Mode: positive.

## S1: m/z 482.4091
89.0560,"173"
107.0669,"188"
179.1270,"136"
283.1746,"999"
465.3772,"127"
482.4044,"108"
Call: Likely formula C25H52O7 ([M+NH4]+, ion C25H56NO7+). Likely class: Organooxygen compounds. A better scan would help confirm this. RT = 487 s.
Possible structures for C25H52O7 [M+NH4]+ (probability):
- CCCCCCCCCCCCCOCCOCCOCCOCCOCCOCCO: 18%
- CCCCCCCCCCCC(C)OCCOCCOCCOCCOCCOCCO (in silico): 8%
- not listed: 74%
Peak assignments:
- 179.1270 = C8H19O4+
- 283.1746 = C12H27O7+
- 465.3772 = C25H53O7+
- 482.4044 = C25H56NO7+ (precursor)

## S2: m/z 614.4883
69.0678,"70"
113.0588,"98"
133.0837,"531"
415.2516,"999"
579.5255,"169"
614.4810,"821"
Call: Tentatively CCCCCCCCCCCCCOCCOCCOCCOCCOCCOCCOCCOCCOCCO or a related isomer (C31H64O10, [M+NH4]+). Likely class: Organooxygen compounds. RT = 494 s.
Possible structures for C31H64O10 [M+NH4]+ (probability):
- CCCCCCCCCCCCCOCCOCCOCCOCCOCCOCCOCCOCCOCCO: 40%
- CC(C)CCCCCCCCCCOCCOCCOCCOCCOCCOCCOCCOCCOCCO: 6%
- not listed: 54%
Peak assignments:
- 113.0588 = C6H9O2+
- 415.2516 = C18H39O10+
- 614.4810 = C31H68NO10+ (precursor)

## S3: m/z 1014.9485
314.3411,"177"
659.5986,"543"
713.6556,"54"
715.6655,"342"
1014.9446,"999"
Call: Tentative composition C65H124NO6+. Likely class: Glycerolipids. RT = 506 s.
Peak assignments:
- 314.3411 = C20H44NO+
- 659.5986 = C43H79O4+
- 1014.9446 = C65H124NO6+ (precursor)

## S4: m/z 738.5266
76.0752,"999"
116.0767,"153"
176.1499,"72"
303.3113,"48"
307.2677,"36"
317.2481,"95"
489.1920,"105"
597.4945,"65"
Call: Tentative composition C50H69NNaO2+. A better scan would help confirm this. RT = 522 s.
Peak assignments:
- 76.0752 = C3H10NO+
- 317.2481 = C21H33O2+

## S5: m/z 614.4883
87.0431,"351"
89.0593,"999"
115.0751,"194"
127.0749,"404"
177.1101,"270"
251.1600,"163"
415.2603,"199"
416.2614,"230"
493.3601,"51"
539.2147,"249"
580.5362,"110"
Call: Likely formula C31H64O10 ([M+NH4]+, ion C31H68NO10+). RT = 531 s.
Possible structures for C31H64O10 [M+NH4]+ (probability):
- CCCCCCCCCCCCCOCCOCCOCCOCCOCCOCCOCCOCCOCCO: 29%
- not listed: 71%
Peak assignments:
- 87.0431 = C4H7O2+
- 89.0593 = C4H9O2+
- 115.0751 = C6H11O2+
- 127.0749 = C7H11O2+

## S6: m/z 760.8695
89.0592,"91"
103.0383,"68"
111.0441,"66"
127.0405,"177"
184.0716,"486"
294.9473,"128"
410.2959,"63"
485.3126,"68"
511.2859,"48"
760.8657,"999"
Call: Fragments with one fitting formula: 103.0383 C4H7O3+, 89.0592 C4H9O2+. No confident formula. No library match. RT = 566 s

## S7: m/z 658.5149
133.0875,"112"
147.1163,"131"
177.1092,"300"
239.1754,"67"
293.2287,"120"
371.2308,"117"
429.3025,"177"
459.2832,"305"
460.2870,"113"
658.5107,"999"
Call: Tentative composition C33H72NO11+. A better scan would help confirm this. RT = 577 s

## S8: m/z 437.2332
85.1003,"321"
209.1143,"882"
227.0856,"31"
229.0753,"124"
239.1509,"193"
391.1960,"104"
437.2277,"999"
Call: Fragments with one fitting formula: 85.1003 C6H13+. Tentative formulas, best first: C22H33N2O7+ (100% of fragment height). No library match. RT = 641 s

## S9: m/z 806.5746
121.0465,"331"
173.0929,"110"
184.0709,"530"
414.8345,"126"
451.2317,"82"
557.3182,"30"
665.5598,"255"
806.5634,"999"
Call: Tentative composition C46H81NO8P+. A better scan would help confirm this. RT = 642 s

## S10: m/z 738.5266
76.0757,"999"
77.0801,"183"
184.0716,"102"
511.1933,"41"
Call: Tentative composition C50H69NNaO2+. RT = 690 s.
Peak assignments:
- 76.0757 = C3H10NO+

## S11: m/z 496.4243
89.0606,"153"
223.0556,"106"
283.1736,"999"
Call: Likely formula C26H54O7 ([M+NH4]+, ion C26H58NO7+). RT = 753 s.
Possible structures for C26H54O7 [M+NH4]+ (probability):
- 3,6,9,12,15,18-Hexaoxadotriacontan-1-ol, CCCCCCCCCCCCCCOCCOCCOCCOCCOCCOCCO: 48%
- not listed: 52%
Peak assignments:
- 283.1736 = C12H27O7+

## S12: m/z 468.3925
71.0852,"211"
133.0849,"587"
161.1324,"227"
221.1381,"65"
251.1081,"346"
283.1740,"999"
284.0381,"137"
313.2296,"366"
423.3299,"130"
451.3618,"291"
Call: Tentatively Hexaethylene glycol monododecyl ether, CCCCCCCCCCCCOCCOCCOCCOCCOCCOCCO or a related isomer (C24H50O7, [M+NH4]+). Likely class: Organooxygen compounds. RT = 776 s.
Possible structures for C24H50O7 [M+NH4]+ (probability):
- Hexaethylene glycol monododecyl ether, CCCCCCCCCCCCOCCOCCOCCOCCOCCOCCO: 57%
- not listed: 43%
Peak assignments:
- 71.0852 = C5H11+
- 161.1324 = C12H17+
- 283.1740 = C12H27O7+
- 423.3299 = C22H47O7+
- 451.3618 = C24H51O7+

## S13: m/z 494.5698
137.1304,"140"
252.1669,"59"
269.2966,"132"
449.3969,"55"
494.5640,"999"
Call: Tentative composition C34H72N+. RT = 780 s

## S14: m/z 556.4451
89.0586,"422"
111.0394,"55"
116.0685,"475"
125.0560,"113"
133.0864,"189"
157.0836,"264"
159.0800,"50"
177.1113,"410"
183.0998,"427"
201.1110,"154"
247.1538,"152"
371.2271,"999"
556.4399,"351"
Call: Likely Octaethylene glycol monododecyl ether, CCCCCCCCCCCCOCCOCCOCCOCCOCCOCCOCCOCCO or a close isomer (C28H58O9, [M+NH4]+). Likely class: Organooxygen compounds. RT = 789 s.
Possible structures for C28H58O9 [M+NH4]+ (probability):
- Octaethylene glycol monododecyl ether, CCCCCCCCCCCCOCCOCCOCCOCCOCCOCCOCCOCCO: 74%
- not listed: 26%
Peak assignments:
- 89.0586 = C4H9O2+
- 133.0864 = C6H13O3+
- 159.0800 = C11H11O+
- 177.1113 = C8H17O4+
- 201.1110 = C10H17O4+
- 247.1538 = C12H23O5+
- 371.2271 = C16H35O9+
- 556.4399 = C28H62NO9+ (precursor)

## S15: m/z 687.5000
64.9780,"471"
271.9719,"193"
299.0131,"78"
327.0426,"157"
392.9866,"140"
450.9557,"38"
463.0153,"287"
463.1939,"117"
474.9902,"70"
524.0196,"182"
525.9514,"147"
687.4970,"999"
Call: Tentative composition C38H72O8P+. RT = 820 s

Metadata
MS platform: 6560 Q-TOF LC/MS
Preparation in this study: Lipid extraction of zebrafish liver; LC-MS/MS on an Agilent 6560 ion mobility Q-TOF, MS2 acquisition of pooled QC samples.
Study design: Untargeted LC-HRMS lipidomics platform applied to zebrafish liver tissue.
Run type: pooled QC
Project: Lipidomics of zebrafish liver tissues
